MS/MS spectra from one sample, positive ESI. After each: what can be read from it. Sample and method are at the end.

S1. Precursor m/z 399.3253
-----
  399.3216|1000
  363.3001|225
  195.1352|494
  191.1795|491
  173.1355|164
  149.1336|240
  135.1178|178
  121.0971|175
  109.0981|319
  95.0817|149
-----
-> Fragments with one fitting formula: 121.0971 C4H13N2O2+. Elutes at 6.6 min.

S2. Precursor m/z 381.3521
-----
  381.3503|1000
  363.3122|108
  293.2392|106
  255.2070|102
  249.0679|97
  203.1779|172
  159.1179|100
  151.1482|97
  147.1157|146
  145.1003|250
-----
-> Tentative composition C28H45+. This scan alone may not settle the call. Elutes at 6.6 min.

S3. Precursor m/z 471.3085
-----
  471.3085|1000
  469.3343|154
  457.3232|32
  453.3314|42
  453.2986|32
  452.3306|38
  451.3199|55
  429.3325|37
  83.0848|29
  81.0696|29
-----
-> Neutral losses: H2O to 453.2986. Fragments with one fitting formula: 83.0848 C6H11+, 81.0696 C6H9+. Elutes at 6.6 min.

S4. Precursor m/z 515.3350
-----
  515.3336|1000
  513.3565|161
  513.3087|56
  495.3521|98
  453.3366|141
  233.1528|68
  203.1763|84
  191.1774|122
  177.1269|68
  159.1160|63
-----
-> Tentative composition C31H47O6+. This scan alone may not settle the call. Elutes at 6.6 min.

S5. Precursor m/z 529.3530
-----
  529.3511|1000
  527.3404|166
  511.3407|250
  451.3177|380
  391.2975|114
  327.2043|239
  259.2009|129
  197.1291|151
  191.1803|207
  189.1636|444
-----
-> The ion is C32H49O6+. This scan alone may not settle the call. Elutes at 6.6 min.

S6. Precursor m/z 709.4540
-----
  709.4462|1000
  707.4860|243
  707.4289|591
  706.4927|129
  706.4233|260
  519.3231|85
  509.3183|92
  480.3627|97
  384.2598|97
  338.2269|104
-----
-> No annotation. Elutes at 6.7 min.

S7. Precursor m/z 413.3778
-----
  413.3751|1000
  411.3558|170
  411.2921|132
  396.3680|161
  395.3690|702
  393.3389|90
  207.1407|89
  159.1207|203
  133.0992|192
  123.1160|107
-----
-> The ion is C29H49O+. Elutes at 6.7 min.

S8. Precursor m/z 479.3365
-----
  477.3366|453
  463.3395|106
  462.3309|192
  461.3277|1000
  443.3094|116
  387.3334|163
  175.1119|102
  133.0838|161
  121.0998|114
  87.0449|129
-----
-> Tentative composition C28H47O6+. Elutes at 6.7 min.

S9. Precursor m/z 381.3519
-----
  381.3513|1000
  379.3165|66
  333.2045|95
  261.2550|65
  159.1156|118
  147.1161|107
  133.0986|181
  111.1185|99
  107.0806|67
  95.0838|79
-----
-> The ion is C28H45+. This scan alone may not settle the call. Elutes at 6.7 min.

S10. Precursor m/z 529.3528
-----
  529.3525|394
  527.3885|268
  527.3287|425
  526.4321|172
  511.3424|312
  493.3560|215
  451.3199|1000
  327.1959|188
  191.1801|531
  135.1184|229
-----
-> The ion is C32H49O6+. Elutes at 6.7 min.

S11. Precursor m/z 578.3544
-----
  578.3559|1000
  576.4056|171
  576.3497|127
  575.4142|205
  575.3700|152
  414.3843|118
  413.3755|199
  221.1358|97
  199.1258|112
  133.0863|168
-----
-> Fragments with one fitting formula: 133.0863 C6H13O3+. Elutes at 6.7 min.

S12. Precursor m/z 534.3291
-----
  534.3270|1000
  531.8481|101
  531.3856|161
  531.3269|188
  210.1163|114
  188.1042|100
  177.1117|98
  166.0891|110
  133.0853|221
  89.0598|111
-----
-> Fragments with one fitting formula: 89.0598 C4H9O2+. Elutes at 6.8 min.

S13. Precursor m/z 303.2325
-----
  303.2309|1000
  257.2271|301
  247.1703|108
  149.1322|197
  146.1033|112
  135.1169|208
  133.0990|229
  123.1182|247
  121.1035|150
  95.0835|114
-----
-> The ion is C20H31O2+. Elutes at 6.8 min.

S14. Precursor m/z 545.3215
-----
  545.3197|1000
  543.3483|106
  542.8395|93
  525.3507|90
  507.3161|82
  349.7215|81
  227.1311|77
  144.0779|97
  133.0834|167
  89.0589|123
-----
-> Fragments with one fitting formula: 89.0589 C4H9O2+. Elutes at 6.8 min.

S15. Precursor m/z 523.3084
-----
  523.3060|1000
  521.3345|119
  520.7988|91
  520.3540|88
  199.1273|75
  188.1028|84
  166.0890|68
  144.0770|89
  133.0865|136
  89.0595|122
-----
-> Fragments with one fitting formula: 89.0595 C4H9O2+. Elutes at 6.8 min.

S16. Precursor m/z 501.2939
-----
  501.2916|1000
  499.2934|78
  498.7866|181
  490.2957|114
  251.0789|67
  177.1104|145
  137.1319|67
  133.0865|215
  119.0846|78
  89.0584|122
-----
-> Fragments with one fitting formula: 137.1319 C10H17+, 119.0846 C9H11+. Elutes at 6.8 min.

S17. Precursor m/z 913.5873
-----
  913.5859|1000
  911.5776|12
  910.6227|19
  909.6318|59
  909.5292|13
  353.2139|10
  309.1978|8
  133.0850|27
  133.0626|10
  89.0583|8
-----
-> Tentative composition C44H90KO16+. This ion alone may not settle the call. Elutes at 6.8 min.

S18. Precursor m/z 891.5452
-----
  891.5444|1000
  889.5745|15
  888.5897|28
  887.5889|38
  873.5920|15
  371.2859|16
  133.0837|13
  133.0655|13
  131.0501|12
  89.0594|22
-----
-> Fragments with one fitting formula: 89.0594 C4H9O2+. Elutes at 6.8 min.

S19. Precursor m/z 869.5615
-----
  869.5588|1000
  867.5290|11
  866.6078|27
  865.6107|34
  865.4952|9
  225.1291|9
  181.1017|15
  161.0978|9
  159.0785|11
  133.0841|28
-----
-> Tentative composition C42H86KO15+. This ion alone may not settle the call. Elutes at 6.8 min.

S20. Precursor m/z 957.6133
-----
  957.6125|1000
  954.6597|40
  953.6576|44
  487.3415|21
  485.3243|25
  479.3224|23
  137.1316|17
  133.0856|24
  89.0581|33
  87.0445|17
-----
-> Fragments with one fitting formula: 137.1316 C10H17+, 133.0856 C6H13O3+, 87.0445 C4H7O2+. Elutes at 6.8 min.

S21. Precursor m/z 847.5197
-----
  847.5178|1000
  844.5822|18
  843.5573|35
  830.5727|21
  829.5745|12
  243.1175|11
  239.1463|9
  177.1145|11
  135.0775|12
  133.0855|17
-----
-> Fragments with one fitting formula: 133.0855 C6H13O3+. Elutes at 6.8 min.

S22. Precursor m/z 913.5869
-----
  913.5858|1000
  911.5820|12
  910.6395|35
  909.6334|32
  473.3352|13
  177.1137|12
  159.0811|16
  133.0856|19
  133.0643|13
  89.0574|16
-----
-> Tentative composition C44H90KO16+. This ion alone may not settle the call. Elutes at 6.8 min.

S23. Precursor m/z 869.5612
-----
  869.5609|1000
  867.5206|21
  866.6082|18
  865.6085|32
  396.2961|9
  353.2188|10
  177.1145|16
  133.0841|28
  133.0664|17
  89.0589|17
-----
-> Tentative composition C42H86KO15+. This ion alone may not settle the call. Elutes at 6.8 min.

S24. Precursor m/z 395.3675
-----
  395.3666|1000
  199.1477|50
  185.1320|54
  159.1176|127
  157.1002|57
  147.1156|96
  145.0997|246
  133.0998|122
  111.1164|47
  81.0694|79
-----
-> Tentative composition C29H47+. This scan alone may not settle the call. Elutes at 6.9 min.

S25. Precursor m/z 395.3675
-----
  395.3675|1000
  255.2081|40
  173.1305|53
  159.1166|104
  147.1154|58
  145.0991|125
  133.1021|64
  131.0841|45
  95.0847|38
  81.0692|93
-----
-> The ion is C29H47+. This scan alone may not settle the call. Elutes at 6.9 min.

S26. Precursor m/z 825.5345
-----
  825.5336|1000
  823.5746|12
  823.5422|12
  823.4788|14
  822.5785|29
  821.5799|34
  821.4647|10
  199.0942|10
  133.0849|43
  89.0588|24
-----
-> Fragments with one fitting formula: 89.0588 C4H9O2+. Elutes at 6.9 min.

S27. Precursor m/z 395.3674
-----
  395.3676|1000 C29H47+ (precursor)
  255.2094|51 C19H27+
  199.1469|41 C15H19+
  161.1282|49
  159.1160|98 C12H15+
  147.1170|80 C11H15+
  145.0999|157
  133.1006|74 C10H13+
  95.0851|46 C7H11+
  81.0705|72 C6H9+
-----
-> The ion is C29H47+. This scan alone may not settle the call. Elutes at 6.9 min.

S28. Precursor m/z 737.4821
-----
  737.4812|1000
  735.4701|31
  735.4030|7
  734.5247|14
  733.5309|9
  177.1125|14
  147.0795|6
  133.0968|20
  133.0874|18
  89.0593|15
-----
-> Fragments with one fitting formula: 133.0968 C5H13N2O2+, 89.0593 C4H9O2+. Elutes at 6.9 min.

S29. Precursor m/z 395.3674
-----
  395.3668|1000 C29H47+ (precursor)
  241.1952|40 C18H25+
  199.1471|42 C15H19+
  173.1298|51
  159.1161|167 C12H15+
  157.0990|46
  147.1157|70 C11H15+
  145.1002|143 C11H13+
  133.1013|103 C10H13+
  81.0691|75 C6H9+
-----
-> Tentative composition C29H47+. Elutes at 7.0 min.
Structure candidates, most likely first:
Ikshusterol, CCC(CCC(C)C1CCC2C3C(O)C=C4CC(O)CCC4(C)C3CCC12C)C(C)C as [M+H-2H2O]+ (19%)
Stigmast-4-ene-3,6-diol, CCC(CCC(C)C1CCC2C3CC(O)C4=CC(O)CCC4(C)C3CCC12C)C(C)C as [M+H-2H2O]+ (4%)
CCC(CCC(C)C1CCC2C3C=CC4=CC=CCC4(C)C3CCC12C)C(C)C as [M+H]+ (4%)
other (73%)

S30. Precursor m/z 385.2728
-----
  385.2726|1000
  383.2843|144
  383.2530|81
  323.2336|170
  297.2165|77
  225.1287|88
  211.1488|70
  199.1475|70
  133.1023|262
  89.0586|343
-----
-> No annotation. Elutes at 7.0 min.
